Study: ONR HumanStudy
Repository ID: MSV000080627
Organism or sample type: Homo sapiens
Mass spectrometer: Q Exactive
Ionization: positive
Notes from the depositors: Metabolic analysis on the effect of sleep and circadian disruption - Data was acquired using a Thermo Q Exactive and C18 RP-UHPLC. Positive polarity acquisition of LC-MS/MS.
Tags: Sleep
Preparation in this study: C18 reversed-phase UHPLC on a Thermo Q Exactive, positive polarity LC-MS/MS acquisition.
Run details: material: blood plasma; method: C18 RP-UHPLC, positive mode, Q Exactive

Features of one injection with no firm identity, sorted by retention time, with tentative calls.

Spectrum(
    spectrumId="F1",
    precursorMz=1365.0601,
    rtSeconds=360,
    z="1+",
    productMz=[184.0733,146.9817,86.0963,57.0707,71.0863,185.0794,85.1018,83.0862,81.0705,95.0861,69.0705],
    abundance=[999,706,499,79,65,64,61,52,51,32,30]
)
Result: Fragments with one fitting formula: 86.0963 C5H12N+, 85.1018 C6H13+, 83.0862 C6H11+, 81.0705 C6H9+, 71.0863 C5H11+, 57.0707 C4H9+.

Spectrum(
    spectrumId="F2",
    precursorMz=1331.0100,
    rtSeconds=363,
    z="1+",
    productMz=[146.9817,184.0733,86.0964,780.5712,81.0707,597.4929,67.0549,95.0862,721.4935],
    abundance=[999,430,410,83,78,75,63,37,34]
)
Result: Fragments with one fitting formula: 86.0964 C5H12N+, 81.0707 C6H9+, 67.0549 C5H7+.

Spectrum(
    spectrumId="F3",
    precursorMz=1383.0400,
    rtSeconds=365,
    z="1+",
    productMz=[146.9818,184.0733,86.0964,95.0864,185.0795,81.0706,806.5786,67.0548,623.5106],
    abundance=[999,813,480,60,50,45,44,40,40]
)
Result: Fragments with one fitting formula: 95.0864 C7H11+, 86.0964 C5H12N+.
